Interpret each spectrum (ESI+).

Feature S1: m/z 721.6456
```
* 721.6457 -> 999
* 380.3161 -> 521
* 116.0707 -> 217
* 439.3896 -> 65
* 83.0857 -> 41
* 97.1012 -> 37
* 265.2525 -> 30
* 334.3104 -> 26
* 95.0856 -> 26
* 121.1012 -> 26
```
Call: By mass alone: 116.0707 C5H10NO2+, 97.1012 C7H13+, 83.0857 C6H11+. Tentative formulas, best first: C44H85N2O5+, score 0.40. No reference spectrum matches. Observed at 9.8 min.

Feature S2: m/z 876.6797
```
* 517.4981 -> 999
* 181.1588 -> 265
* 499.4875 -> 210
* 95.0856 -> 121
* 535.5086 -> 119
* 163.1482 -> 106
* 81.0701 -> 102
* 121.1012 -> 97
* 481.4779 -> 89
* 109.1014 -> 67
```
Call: By mass alone: 163.1482 C12H19+, 121.1012 C9H13+, 109.1014 C8H13+, 95.0856 C7H11+, 81.0701 C6H9+. No confident formula. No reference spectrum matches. Observed at 9.8 min.

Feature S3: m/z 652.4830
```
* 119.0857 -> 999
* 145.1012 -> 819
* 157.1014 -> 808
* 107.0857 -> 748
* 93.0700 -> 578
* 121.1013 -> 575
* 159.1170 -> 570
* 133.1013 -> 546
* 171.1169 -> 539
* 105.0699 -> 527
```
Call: By mass alone: 171.1169 C13H15+, 159.1170 C12H15+, 157.1014 C12H13+, 145.1012 C11H13+, 133.1013 C10H13+, 121.1013 C9H13+, 119.0857 C9H11+, 107.0857 C8H11+, 105.0699 C8H9+, 93.0700 C7H9+. No confident formula. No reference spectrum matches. Observed at 9.8 min.

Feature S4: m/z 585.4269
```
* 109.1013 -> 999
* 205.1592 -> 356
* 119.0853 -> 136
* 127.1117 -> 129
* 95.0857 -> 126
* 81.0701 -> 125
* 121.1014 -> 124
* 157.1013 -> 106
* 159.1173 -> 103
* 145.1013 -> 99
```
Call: Ion C40H57O3+, likely [M+H]+ of C40H56O3; structure open. Likely class: Prenol lipids. Observed at 9.8 min.
Candidates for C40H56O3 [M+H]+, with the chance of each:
CC(=O)CCCC(C)(C)C(=O)C=CC(C)=CC=CC(C)=CC=CC=C(C)C=CC=C(C)C=CC12OC1(C)CCCC2(C)C, p=8%
CC(C#CC1=C(C)CC(O)CC1(C)C)=CCCC(C)=CC=CC=C(C)C=CC=C(C)C=CC12OC1(C)CC(O)CC2(C)C, p=7%
capsanthin, CC(C=CC=C(C)C=CC(=O)C1(C)CC(O)CC1(C)C)=CC=CC=C(C)C=CC=C(C)C=CC1=C(C)CC(O)CC1(C)C, p=5%
something else, p=80%
Peak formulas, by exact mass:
81.0701 = C6H9+
95.0857 = C7H11+
109.1013 = C8H13+
119.0853 = C9H11+
121.1014 = C9H13+
127.1117 = C8H15O+
145.1013 = C11H13+
157.1013 = C12H13+
159.1173 = C12H15+
205.1592 = C14H21O+

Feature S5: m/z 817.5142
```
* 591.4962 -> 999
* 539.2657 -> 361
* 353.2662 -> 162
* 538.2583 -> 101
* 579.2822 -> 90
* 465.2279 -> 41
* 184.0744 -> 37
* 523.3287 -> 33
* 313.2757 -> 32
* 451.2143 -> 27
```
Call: A weak lead: SQDG 32:0, C41H78O12S, [M+Na]+. A better scan would help confirm this. Observed at 9.8 min.
Peak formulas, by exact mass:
353.2662 = C19H38NaO4+

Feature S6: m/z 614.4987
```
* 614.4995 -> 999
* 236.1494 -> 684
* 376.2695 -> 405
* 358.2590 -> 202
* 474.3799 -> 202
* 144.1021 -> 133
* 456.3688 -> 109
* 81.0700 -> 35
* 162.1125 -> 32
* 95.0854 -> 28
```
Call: Best ion formula, uncertain: C35H68NO7+. Observed at 9.9 min.
Peak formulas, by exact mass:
81.0700 = C6H9+
95.0854 = C7H11+
144.1021 = C7H14NO2+
162.1125 = C7H16NO3+
236.1494 = C10H22NO5+
358.2590 = C19H36NO5+
376.2695 = C19H38NO6+
456.3688 = C26H50NO5+
474.3799 = C26H52NO6+
614.4995 = C35H68NO7+ (precursor)

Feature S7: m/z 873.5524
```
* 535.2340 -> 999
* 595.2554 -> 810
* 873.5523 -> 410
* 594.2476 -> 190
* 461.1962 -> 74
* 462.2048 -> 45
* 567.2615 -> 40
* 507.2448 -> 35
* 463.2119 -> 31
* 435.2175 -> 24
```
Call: Ion C54H73N4O6+, likely [M+H]+ of C54H72N4O6; structure open. Likely class: Tetrapyrroles and derivatives. Observed at 9.9 min.
Candidates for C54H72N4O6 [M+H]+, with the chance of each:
CCC1=C(C)c2cc3[nH]c(cc4nc(c5c6[nH]c(cc1n2)c(C)c6C(=O)C5C(=O)OC)C(CCC(=O)OCC=C(C)CCCC(C)CCCC(C)CCCC(C)C)C4C)c(C)c3C=O, p=30%
C=CC1=C(C)C2=NC1=CC1=NC(=CC3=C(C)C4=C(O)C(O)(C(=O)OC)C(=C5NC(=C2)CC5CCC(=O)OCC=C(C)CCCC(C)CCCC(C)CCCC(C)C)C4=N3)C(CC)=C1C, p=5%
something else, p=65%
Peak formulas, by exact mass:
535.2340 = C32H31N4O4+
567.2615 = C33H35N4O5+
594.2476 = C34H34N4O6+•
595.2554 = C34H35N4O6+
873.5523 = C54H73N4O6+ (precursor)

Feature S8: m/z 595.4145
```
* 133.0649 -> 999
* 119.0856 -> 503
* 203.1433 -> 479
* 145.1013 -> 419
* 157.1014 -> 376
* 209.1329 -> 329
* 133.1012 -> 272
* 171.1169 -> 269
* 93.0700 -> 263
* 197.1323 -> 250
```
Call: Best ion formula, uncertain: C41H55O3+. Observed at 10.0 min.
Peak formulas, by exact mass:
93.0700 = C7H9+
119.0856 = C9H11+
133.0649 = C9H9O+
133.1012 = C10H13+
145.1013 = C11H13+
157.1014 = C12H13+
171.1169 = C13H15+
197.1323 = C15H17+
203.1433 = C14H19O+
209.1329 = C16H17+

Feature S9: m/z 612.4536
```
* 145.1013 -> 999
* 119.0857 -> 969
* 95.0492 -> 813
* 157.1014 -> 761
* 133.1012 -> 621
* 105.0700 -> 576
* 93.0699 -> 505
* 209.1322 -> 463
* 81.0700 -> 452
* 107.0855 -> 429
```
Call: By mass alone: 157.1014 C12H13+, 145.1013 C11H13+, 133.1012 C10H13+, 119.0857 C9H11+, 107.0855 C8H11+, 105.0700 C8H9+, 95.0492 C6H7O+, 93.0699 C7H9+, 81.0700 C6H9+. No confident formula. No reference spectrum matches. Observed at 10.1 min.

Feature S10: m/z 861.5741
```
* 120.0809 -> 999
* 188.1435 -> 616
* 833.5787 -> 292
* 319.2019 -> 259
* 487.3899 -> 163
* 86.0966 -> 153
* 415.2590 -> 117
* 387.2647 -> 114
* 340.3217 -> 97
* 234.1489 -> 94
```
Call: Ion C50H77N4O8+, likely [M+H]+ of C50H76N4O8; structure open. Likely class: Peptidomimetics. Observed at 10.1 min.
Peak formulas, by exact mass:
86.0966 = C5H12N+
120.0809 = C8H10N+
188.1435 = C13H18N+
234.1489 = C14H20NO2+
319.2019 = C18H27N2O3+
340.3217 = C21H42NO2+
387.2647 = C23H35N2O3+
415.2590 = C24H35N2O4+
487.3899 = C30H51N2O3+
833.5787 = C49H77N4O7+ (loss of CO)

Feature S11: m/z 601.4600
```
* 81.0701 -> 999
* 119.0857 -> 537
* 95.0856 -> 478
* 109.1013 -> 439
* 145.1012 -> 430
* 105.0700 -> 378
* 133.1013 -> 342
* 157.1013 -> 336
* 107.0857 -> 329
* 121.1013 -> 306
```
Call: Tentative formulas, best first: C34H66O6P+, score 0.53; C41H61O3+, score 0.09. The first would be C34H65O6P as [M+H]+. Assuming C34H66O6P+: assigned ions: 157.1013 C12H13+, 145.1012 C11H13+, 133.1013 C10H13+, 121.1013 C9H13+, 119.0857 C9H11+, 109.1013 C8H13+, 107.0857 C8H11+, 105.0700 C8H9+, 95.0856 C7H11+, 81.0701 C6H9+. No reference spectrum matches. Observed at 10.1 min.

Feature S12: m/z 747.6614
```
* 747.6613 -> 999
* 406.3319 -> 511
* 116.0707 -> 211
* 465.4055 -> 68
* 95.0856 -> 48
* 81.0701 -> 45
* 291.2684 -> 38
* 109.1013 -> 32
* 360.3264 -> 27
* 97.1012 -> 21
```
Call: By mass alone: 116.0707 C5H10NO2+, 109.1013 C8H13+, 95.0856 C7H11+, 81.0701 C6H9+. Tentative formulas, best first: C46H87N2O5+, score 0.34. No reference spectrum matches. Observed at 10.3 min.

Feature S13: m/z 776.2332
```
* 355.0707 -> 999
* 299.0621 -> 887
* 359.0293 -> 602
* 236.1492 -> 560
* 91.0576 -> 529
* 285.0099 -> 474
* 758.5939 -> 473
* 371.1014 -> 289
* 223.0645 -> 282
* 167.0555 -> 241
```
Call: Likely siloxane background ion. Observed at 10.3 min.

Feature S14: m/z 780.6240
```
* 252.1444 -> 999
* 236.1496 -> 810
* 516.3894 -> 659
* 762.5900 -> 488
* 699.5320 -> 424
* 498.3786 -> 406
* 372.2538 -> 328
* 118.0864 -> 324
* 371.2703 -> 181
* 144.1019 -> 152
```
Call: By mass alone: 118.0864 C5H12NO2+. No confident formula. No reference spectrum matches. Observed at 10.3 min.

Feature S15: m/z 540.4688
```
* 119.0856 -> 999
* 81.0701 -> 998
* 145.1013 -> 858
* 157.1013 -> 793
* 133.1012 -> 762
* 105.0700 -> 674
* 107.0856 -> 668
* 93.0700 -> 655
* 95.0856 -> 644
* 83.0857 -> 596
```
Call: By mass alone: 157.1013 C12H13+, 145.1013 C11H13+, 133.1012 C10H13+, 119.0856 C9H11+, 107.0856 C8H11+, 105.0700 C8H9+, 95.0856 C7H11+, 93.0700 C7H9+, 83.0857 C6H11+, 81.0701 C6H9+. No confident formula. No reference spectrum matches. Observed at 10.3 min.

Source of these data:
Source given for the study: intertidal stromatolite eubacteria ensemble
Mass spectrometer: Q Exactive
Preparation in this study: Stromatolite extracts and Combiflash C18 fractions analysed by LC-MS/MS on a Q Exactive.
Flag: 7
Material: stromatolite
Setting: intertidal pool
Study: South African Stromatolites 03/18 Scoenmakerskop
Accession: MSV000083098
